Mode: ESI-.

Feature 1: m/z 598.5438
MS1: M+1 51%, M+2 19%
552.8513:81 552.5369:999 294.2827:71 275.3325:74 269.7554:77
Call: Reads as inorganic or metal-containing ion. (p = 0.65). RT 654 s. CE 25.

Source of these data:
Organism: Mus musculus
Instrument: Thermo Q Exactive Plus Orbitrap
Run details: genotype: wild type; method: negative mode, reversed phase C18; treatment: 24 h fasting, no NAC; material: liver; chromatography: Reversed phase; ACQUITY UPLC CSH C18 (100 x 2.1mm,1.7um)
Dataset: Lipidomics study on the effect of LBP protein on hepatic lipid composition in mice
